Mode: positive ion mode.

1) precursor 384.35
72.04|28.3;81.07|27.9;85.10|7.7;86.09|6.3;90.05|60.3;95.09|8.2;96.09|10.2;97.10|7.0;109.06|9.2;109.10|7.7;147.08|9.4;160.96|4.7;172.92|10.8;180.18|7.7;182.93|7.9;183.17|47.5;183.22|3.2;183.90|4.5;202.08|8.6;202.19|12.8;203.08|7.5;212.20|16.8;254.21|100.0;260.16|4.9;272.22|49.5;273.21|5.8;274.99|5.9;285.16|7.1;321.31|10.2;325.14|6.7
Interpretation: C23H46NO3+; most likely C23H45NO3 as [M+H]+. No structure assigned. (p = 0.86). Elutes at 298 s.

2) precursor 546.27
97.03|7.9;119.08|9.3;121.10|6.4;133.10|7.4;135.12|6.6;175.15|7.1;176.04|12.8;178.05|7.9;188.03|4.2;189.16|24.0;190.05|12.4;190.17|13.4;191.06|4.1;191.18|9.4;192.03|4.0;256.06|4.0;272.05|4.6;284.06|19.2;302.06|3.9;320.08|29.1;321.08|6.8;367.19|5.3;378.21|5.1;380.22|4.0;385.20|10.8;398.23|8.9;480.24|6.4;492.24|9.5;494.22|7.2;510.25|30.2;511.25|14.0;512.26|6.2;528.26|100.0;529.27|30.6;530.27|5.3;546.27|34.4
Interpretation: Tentative composition C29H40NO9+. (p = 0.57). Elutes at 187 s.

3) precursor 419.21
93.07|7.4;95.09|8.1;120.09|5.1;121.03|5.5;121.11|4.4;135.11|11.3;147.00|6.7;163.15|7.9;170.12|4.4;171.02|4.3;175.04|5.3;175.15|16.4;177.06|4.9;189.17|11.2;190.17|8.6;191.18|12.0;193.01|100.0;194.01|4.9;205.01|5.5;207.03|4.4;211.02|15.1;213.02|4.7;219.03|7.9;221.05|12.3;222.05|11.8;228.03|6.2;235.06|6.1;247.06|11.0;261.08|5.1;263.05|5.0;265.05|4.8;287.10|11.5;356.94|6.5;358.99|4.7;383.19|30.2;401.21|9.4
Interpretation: Tentative composition C23H31O7+. This scan alone may not settle the call. (p = 0.55). Elutes at 192 s.

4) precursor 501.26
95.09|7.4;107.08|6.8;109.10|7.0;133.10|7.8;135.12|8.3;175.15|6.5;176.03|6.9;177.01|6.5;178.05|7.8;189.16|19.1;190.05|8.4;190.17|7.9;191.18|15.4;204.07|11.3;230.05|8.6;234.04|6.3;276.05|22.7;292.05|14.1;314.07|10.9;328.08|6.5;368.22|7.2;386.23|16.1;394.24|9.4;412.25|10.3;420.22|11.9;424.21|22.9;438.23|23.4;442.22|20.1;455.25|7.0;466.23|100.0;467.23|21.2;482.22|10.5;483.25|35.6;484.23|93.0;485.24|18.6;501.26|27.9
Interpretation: Tentative composition C27H37N2O7+. (p = 0.51). Elutes at 186 s.

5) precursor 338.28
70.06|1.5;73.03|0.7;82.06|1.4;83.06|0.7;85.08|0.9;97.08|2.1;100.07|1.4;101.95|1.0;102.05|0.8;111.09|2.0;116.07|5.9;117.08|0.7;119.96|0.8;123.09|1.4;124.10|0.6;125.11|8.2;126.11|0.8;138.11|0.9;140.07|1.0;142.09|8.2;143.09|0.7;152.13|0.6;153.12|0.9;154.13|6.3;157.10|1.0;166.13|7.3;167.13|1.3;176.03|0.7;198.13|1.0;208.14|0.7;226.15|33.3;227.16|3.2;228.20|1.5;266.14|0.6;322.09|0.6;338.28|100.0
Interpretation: Tentative composition C19H36N3O2+. (p = 0.58). Elutes at 185 s.

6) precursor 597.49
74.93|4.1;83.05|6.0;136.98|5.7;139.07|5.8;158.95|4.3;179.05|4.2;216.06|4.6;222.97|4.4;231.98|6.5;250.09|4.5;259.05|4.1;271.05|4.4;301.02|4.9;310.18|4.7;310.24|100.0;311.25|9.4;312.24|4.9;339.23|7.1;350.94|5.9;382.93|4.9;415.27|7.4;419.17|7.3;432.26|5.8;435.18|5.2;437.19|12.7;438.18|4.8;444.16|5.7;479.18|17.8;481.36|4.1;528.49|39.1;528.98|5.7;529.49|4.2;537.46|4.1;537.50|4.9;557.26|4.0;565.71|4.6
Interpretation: [2M+Na]+ of C16H33NO3; a weak lead is Lauryl diethanolamide, CCCCCCCCCCCC(=O)N(CCO)CCO or something close to it. Another ion of the same compound would help confirm this. (p = 0.52). Elutes at 215 s.

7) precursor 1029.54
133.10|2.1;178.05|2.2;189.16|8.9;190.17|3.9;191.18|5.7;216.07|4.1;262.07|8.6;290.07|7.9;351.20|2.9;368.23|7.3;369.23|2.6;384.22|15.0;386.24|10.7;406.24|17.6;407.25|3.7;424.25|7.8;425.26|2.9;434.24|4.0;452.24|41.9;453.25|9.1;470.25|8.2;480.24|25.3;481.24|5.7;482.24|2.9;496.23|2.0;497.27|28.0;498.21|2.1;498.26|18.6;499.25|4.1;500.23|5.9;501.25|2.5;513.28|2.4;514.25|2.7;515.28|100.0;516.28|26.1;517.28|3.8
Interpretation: Tentative composition C56H77N4O14+. Another ion of the same compound would help confirm this. (p = 0.71). Elutes at 188 s.

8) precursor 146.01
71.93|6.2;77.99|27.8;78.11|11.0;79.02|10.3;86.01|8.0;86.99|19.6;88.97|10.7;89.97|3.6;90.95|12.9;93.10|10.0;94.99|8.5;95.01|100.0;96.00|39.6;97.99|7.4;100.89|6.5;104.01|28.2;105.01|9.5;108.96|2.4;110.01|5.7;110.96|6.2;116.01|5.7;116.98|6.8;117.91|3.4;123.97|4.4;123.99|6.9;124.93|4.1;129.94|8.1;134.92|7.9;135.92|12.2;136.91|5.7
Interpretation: Likely inorganic or metal-containing ion. This scan alone may not settle the call. (p = 0.57). Elutes at 240 s.

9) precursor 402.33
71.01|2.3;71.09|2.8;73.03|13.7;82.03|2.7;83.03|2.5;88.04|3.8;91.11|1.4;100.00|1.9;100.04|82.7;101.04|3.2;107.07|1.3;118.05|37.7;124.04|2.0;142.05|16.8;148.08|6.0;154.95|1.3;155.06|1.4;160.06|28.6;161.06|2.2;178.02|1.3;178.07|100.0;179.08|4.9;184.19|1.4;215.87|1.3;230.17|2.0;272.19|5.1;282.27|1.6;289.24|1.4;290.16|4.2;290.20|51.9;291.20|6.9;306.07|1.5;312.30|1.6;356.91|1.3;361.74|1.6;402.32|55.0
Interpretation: [M+H]+ of C22H43NO5; best candidate, uncertain: CCCCC(CC)COC(=O)CCN(O)CCC(=O)OCC(CC)CCCC. (p = 0.67). Elutes at 282 s.
Ranked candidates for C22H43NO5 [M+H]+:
- CCCCC(CC)COC(=O)CCN(O)CCC(=O)OCC(CC)CCCC, p=0.67
- none of these, p=0.33

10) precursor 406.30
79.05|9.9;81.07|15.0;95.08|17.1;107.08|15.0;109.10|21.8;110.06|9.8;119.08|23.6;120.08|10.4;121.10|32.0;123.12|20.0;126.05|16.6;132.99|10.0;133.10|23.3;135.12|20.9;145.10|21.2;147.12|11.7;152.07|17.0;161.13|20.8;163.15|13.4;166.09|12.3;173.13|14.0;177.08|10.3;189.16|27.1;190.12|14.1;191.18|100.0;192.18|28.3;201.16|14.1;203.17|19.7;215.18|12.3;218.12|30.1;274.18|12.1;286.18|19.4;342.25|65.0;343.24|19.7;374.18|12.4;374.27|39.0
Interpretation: Tentative composition C24H40NO4+. (p = 0.54). Elutes at 243 s.

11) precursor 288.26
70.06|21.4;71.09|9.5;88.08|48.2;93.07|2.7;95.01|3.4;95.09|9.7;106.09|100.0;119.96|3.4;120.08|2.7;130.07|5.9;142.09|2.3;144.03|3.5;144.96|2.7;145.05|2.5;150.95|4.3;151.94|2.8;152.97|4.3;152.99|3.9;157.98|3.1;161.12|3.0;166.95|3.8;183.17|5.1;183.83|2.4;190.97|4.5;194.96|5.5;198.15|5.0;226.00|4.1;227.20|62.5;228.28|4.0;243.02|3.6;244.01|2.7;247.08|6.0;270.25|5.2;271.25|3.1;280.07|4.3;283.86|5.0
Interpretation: [M+H]+ of C16H33NO3; a weak lead is Lauryl diethanolamide, CCCCCCCCCCCC(=O)N(CCO)CCO or something close to it. This scan alone may not settle the call. (p = 0.57). Elutes at 215 s.
Ranked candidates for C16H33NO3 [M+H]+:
- Lauryl diethanolamide, CCCCCCCCCCCC(=O)N(CCO)CCO, p=0.57
- none of these, p=0.43

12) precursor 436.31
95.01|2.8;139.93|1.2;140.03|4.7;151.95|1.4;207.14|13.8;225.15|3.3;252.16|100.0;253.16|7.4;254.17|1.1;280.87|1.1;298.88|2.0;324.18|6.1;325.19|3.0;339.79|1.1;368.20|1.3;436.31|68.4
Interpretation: Tentative composition C23H43NNaO5+. (p = 0.66). Elutes at 292 s.

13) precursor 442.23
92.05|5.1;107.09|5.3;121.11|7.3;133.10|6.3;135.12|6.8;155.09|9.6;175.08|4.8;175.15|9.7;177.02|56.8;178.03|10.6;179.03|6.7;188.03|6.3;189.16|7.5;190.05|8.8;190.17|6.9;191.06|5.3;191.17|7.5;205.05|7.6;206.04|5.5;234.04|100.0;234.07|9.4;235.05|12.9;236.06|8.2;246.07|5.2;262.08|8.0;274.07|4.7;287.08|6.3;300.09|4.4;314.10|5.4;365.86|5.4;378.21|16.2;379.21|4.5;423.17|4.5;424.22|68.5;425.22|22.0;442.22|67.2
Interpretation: Tentative composition C25H32NO6+. (p = 0.87). Elutes at 191 s.

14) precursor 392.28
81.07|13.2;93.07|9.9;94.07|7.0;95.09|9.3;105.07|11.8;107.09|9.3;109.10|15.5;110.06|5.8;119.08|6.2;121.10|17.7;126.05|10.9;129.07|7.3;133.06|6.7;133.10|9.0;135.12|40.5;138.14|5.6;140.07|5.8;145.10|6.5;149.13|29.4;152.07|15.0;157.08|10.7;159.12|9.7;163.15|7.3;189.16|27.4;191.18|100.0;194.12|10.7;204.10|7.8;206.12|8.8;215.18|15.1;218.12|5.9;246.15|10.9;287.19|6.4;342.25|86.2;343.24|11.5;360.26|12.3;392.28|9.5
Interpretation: Tentative composition C23H38NO4+. (p = 0.51). Elutes at 232 s.

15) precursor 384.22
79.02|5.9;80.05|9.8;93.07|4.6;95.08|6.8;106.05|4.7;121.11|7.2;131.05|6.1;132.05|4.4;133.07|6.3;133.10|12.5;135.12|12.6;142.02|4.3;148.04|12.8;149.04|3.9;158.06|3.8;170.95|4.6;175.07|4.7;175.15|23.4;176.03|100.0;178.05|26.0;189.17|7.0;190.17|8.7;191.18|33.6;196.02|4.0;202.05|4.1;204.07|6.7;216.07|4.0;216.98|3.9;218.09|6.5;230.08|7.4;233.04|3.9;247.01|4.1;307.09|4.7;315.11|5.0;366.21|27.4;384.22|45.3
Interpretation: Tentative composition C23H30NO4+. (p = 0.83). Elutes at 192 s.
Ranked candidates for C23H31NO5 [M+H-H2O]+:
- Chartarlactam J, CC1CCC2C(C)(C)C(O)C(O)CC2(C)C12Cc1c(O)cc3c(c1O2)CN=C3O, p=0.22
- none of these, p=0.78

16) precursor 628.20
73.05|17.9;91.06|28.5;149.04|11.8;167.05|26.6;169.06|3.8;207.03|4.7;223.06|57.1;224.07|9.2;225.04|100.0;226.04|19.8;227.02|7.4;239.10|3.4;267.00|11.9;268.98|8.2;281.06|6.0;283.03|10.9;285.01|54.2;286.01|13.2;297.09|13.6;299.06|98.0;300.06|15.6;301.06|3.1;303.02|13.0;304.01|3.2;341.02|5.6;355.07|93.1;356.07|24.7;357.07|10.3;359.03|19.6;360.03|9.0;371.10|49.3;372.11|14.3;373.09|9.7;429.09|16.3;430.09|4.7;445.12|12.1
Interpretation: Likely siloxane background ion. (p = 0.95). Elutes at 305 s.

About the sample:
Mass spectrometer: Maxis II HD Bruker q-TOF
Preparation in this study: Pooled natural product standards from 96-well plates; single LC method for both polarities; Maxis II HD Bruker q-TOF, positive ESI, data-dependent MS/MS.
Run type: standard
Data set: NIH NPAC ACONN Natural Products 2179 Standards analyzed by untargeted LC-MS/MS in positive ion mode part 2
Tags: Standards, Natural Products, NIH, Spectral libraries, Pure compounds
